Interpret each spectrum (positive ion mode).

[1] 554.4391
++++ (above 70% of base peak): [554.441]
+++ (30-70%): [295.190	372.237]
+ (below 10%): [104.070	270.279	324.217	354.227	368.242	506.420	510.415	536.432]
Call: Best ion formula, uncertain: C32H60NO6+. This scan alone may not settle the call. RT = 1202 s.
Peaks:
- 104.070 C4H10NO2+
- 295.190 C17H27O4+
- 324.217 C18H30NO4+
- 354.227 C19H32NO5+
- 372.237 C19H34NO6+
- 506.420 C31H56NO4+
- 554.441 precursor

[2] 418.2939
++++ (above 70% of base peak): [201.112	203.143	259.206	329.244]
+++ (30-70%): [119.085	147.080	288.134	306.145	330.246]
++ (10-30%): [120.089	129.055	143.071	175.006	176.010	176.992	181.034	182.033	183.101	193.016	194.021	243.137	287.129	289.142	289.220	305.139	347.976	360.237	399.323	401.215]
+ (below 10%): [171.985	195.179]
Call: Best ion formula, uncertain: C25H40NO4+. This scan alone may not settle the call. RT = 1187 s

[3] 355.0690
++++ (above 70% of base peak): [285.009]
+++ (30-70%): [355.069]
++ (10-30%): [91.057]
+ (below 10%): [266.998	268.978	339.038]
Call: Reads as siloxane background ion. RT = 1189 s

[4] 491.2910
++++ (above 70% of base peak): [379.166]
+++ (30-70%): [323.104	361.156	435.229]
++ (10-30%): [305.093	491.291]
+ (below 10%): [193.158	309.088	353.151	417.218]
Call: C28H44O5P+; most likely C28H43O5P as [M+H]+. No structure assigned. RT = 1212 s.
Peaks:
- 193.158 C13H21O+
- 305.093 C16H18O4P+
- 323.104 C16H20O5P+
- 361.156 C20H26O4P+
- 379.166 C20H28O5P+
- 417.218 C24H34O4P+
- 435.229 C24H36O5P+
- 491.291 precursor

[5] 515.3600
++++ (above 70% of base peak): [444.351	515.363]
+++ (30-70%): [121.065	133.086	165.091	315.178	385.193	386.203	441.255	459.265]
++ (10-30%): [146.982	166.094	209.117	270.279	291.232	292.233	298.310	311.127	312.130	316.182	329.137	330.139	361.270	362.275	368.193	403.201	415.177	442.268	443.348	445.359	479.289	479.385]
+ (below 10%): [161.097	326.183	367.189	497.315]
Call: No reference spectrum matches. No formula scored well. By mass alone: 133.086 C6H13O3+, 121.065 C8H9O+. Often a marker: 133.086 (polyethylene glycol unit); isomers are possible. RT = 1230 s

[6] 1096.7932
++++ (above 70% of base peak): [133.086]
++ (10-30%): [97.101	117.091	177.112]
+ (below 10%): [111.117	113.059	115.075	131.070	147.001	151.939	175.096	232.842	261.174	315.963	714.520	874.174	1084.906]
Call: C54H114NO20+; most likely C54H110O20 as [M+NH4]+. No structure assigned. RT = 1241 s.
Ranked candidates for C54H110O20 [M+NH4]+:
- CCCCCCCCCCCCCCCCOCCOCCOCCOCCOCCOCCOCCOCCOCCOCCOCCOCCOCCOCCOCCOCCOCCOCCOCCO 45%
- none of these 55%
Peaks:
- 97.101 C7H13+
- 111.117 C8H15+
- 117.091 C6H13O2+
- 131.070 C6H11O3+
- 133.086 C6H13O3+
- 175.096 C8H15O4+
- 177.112 C8H17O4+

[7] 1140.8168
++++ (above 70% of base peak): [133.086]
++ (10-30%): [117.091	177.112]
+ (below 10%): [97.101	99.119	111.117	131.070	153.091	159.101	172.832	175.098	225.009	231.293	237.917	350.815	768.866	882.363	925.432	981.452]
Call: [M+NH4]+ of C56H114O21; a weak lead is Polyethylene glycol cetyl ether, CCCCCCCCCCCCCCCCOCCOCCOCCOCCOCCOCCOCCOCCOCCOCCOCCOCCOCCOCCOCCOCCOCCOCCOCCOCCO or something close to it. RT = 1229 s.
Ranked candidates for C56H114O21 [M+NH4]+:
- Polyethylene glycol cetyl ether, CCCCCCCCCCCCCCCCOCCOCCOCCOCCOCCOCCOCCOCCOCCOCCOCCOCCOCCOCCOCCOCCOCCOCCOCCOCCO 51%
- CC(C)CCCCCCCCCCCCCOCCOCCOCCOCCOCCOCCOCCOCCOCCOCCOCCOCCOCCOCCOCCOCCOCCOCCOCCOCCO 3%
- none of these 46%
Peaks:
- 97.101 C7H13+
- 111.117 C8H15+
- 117.091 C6H13O2+
- 131.070 C6H11O3+
- 133.086 C6H13O3+
- 159.101 C8H15O3+
- 177.112 C8H17O4+

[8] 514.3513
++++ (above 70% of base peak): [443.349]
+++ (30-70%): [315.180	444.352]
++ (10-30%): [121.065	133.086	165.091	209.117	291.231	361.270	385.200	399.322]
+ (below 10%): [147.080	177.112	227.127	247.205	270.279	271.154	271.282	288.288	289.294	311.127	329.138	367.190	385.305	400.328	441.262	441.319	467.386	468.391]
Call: C31H48NO5+; most likely C31H44O5 as [M+NH4]+. No structure assigned. RT = 1236 s

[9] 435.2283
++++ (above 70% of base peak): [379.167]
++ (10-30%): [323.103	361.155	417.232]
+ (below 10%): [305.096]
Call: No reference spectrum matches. Formula candidates: C24H36O5P+ 0.26. Losses from the precursor: C4H8 to 379.167. RT = 1215 s

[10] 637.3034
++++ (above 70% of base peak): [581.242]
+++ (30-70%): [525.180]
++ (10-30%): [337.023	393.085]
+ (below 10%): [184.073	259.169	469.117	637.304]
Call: Tentatively CC(C)(C)c1ccc(OP2(=O)OCC3(CO2)COP(=O)(Oc2ccc(C(C)(C)C)cc2C(C)(C)C)OC3)c(C(C)(C)C)c1 (C33H50O8P2, [M+H]+). This scan alone may not settle the call. RT = 1200 s.
Ranked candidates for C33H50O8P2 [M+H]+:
- CC(C)(C)c1ccc(OP2(=O)OCC3(CO2)COP(=O)(Oc2ccc(C(C)(C)C)cc2C(C)(C)C)OC3)c(C(C)(C)C)c1 60%
- none of these 40%
Peaks:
- 337.023 C11H15O8P2+
- 393.085 C15H23O8P2+
- 469.117 C21H27O8P2+
- 525.180 C25H35O8P2+
- 581.242 C29H43O8P2+
- 637.304 precursor

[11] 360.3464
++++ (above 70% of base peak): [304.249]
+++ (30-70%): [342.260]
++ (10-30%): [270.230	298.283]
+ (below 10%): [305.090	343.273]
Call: Best ion formula, uncertain: C21H46NO3+. This scan alone may not settle the call. Much of the strong signal is not assigned to this ion. RT = 1223 s

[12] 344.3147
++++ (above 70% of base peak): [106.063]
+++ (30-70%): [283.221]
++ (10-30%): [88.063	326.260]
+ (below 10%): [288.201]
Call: Best ion formula, uncertain: C20H42NO3+. RT = 1200 s

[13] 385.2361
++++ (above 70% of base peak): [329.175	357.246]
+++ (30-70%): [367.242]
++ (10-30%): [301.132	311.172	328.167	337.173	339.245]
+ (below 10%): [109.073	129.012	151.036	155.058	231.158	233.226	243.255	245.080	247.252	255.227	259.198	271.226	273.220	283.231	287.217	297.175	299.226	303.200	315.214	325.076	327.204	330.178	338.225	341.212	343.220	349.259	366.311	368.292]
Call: Best ion formula, uncertain: C24H33O4+. RT = 1210 s

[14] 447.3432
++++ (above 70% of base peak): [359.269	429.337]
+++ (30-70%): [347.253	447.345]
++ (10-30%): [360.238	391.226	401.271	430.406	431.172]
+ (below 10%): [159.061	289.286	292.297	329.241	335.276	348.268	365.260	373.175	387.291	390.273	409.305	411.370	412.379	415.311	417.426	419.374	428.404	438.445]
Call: Best ion formula, uncertain: C26H48NaO4+. This scan alone may not settle the call. RT = 1192 s

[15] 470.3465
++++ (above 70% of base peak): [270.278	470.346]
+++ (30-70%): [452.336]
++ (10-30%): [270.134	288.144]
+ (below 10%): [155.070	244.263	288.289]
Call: Best ion formula, uncertain: C26H48NO6+. This scan alone may not settle the call. RT = 1228 s.
Peaks:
- 270.134 C13H20NO5+
- 270.278 C17H36NO+
- 288.144 C13H22NO6+
- 288.289 C17H38NO2+
- 452.336 C26H46NO5+
- 470.346 precursor

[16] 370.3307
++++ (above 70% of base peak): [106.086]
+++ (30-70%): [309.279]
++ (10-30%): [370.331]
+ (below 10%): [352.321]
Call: Likely the lipid FA 18:1 amide of diethanolamine (C22H43NO3, [M+H]+). RT = 1238 s.
Peaks:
- 106.086 C4H12NO2+
- 309.279 C20H37O2+
- 352.321 C22H42NO2+
- 370.331 precursor

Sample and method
Source: Homo sapiens
MS platform: LTQ Orbitrap Velos
Preparation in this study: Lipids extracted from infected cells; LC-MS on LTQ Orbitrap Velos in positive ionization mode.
Run details: method: lipidomics, positive ionization, LTQ Orbitrap Velos; material: cells; strain: 2B4; dose: MOI 5; time: 0 h post-infection; treatment: mock infection
Title: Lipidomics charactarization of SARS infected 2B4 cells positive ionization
